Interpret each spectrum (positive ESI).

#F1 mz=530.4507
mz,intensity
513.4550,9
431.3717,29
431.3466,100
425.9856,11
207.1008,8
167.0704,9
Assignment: Candidate ion formulas, none certain: C29H60N3O5+ (75% of fragment height). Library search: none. Retention time: 5.5 min.

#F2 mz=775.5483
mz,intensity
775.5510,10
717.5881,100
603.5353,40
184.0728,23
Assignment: Best ion formula, uncertain: C42H80O10P+. Some main peaks are unassigned, so the spectrum may be mixed. Retention time: 6.1 min.

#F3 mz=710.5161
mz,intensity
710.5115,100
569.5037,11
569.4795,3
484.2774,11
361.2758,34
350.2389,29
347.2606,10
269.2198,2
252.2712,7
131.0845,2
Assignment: Best ion formula, uncertain: C40H73NO7P+. Retention time: 6.4 min.
Peak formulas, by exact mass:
- m/z 131.0845 C10H11+
- m/z 347.2606 C25H33N+•
- m/z 569.5037 C35H70O3P+
- m/z 710.5115 C40H73NO7P+ (precursor)

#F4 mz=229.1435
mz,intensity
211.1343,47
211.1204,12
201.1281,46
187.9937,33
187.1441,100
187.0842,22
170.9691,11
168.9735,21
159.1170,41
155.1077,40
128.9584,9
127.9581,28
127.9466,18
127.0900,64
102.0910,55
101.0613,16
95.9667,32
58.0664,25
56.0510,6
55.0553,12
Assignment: Mass differences fit H2O to 211.1343. No confident formula. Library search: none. Retention time: 5.3 min.

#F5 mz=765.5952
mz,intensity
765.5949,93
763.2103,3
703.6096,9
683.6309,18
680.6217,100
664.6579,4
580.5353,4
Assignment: Best ion formula, uncertain: C47H82NaO6+. Another ion of the same compound would help confirm this. Some main peaks are unassigned, so the spectrum may be mixed. Retention time: 9.3 min.

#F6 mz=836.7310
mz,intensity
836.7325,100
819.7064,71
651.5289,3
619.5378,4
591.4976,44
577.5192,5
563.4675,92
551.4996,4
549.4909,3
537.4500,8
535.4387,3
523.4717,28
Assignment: Ion C51H98NO7+, likely [M+NH4]+ of C51H94O7; structure open. Confidence 0.97. Retention time: 9.2 min.
Peak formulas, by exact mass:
- m/z 523.4717 C33H63O4+
- m/z 537.4500 C33H61O5+
- m/z 551.4996 C35H67O4+
- m/z 563.4675 C35H63O5+
- m/z 577.5192 C37H69O4+
- m/z 591.4976 C37H67O5+
- m/z 819.7064 C51H95O7+ (loss of NH3)
- m/z 836.7325 C51H98NO7+ (precursor)

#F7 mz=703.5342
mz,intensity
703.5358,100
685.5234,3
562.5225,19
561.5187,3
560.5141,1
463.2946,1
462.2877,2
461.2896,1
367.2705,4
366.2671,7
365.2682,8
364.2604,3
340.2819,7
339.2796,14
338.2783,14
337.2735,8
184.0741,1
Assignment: Mass differences fit H2O to 685.5234. Candidate ion formulas, none certain: C40H71N4O6+ (93% of fragment height). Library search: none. Retention time: 6.7 min.

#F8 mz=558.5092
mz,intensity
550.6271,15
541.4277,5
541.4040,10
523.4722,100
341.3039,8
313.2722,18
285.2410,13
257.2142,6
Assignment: Best ion formula, uncertain: C33H68NO5+. Retention time: 7.4 min.
Peak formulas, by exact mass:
- m/z 285.2410 C17H33O3+
- m/z 313.2722 C19H37O3+
- m/z 341.3039 C21H41O3+
- m/z 523.4722 C33H63O4+ (loss of H2O + NH3)

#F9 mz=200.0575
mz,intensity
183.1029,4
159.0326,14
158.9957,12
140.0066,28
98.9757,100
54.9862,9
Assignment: Reads as calcium adduct ion (CaC7H14NO3+). Confidence 0.58. Retention time: 5.5 min.

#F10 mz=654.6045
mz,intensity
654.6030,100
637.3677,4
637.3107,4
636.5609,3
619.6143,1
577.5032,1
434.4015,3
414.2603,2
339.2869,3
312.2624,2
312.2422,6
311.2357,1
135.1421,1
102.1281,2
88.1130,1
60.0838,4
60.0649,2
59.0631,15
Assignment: By mass alone: 102.1281 C6H16N+, 88.1130 C5H14N+. No confident formula. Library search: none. Retention time: 8.0 min.

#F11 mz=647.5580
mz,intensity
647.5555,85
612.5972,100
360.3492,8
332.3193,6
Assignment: Best ion formula, uncertain: C39H76NaO5+. Retention time: 8.9 min.

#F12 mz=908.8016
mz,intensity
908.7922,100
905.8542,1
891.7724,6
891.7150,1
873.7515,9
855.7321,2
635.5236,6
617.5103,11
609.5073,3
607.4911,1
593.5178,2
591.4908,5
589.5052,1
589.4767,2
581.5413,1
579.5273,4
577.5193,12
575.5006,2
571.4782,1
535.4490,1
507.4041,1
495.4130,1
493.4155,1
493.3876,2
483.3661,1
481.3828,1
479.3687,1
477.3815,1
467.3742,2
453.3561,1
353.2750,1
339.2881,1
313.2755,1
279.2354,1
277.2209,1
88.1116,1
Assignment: Mass differences fit NH3 to 891.7724. By mass alone: 88.1116 C5H14N+. No confident formula. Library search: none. Retention time: 9.2 min.

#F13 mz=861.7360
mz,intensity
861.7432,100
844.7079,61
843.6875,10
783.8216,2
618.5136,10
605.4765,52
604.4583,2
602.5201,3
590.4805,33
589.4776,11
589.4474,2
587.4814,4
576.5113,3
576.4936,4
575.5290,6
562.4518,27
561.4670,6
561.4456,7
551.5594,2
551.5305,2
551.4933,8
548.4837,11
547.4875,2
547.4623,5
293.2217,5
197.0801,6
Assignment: The ion is C53H98NO7+. What was isolated is the M+1 isotope of that ion. Retention time: 9.0 min.

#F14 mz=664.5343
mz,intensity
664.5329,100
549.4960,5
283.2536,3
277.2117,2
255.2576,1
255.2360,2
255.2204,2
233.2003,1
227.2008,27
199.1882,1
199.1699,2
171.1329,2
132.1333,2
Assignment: Ion C36H74NO9+, likely [M+NH4]+ of C36H70O9; structure open. A better scan would help confirm this. Confidence 0.87. Retention time: 5.2 min.
Peak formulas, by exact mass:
- m/z 199.1699 C12H23O2+
- m/z 227.2008 C14H27O2+
- m/z 664.5329 C36H74NO9+ (precursor)
Structure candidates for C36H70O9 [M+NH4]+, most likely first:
- CCCCCCCCCCCC(=O)OCCOCCOCCOCCOCCOCCOC(=O)CCCCCCCCCCC, p=0.30
- other, p=0.70

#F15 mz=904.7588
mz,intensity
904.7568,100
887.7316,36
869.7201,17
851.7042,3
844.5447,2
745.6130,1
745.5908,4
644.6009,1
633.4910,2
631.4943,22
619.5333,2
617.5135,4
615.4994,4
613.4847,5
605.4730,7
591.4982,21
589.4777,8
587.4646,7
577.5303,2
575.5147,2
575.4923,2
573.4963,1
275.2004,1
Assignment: Best ion formula, uncertain: C55H102NO8+. Retention time: 8.5 min.
Peak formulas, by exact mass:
- m/z 587.4646 C37H63O5+
- m/z 591.4982 C37H67O5+
- m/z 615.4994 C39H67O5+
- m/z 617.5135 C39H69O5+
- m/z 631.4943 C39H67O6+
- m/z 644.6009 C42H78NO3+
- m/z 869.7201 C55H97O7+ (loss of H2O + NH3)
- m/z 887.7316 C55H99O8+ (loss of NH3)
- m/z 904.7568 C55H102NO8+ (precursor)

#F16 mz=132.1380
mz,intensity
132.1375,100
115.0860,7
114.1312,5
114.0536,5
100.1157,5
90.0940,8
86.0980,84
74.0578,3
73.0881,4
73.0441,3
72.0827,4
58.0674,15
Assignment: Best ion formula, uncertain: C7H18NO+. The call may need more than this one scan. Retention time: 7.7 min.

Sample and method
Sample origin: Homo sapiens
Material: plasma
Dataset: Metabolomics Workbench ST000708 - GNPS - Metabolic effects of weight reduction of very low energy diet vs dietary counseling
Keywords: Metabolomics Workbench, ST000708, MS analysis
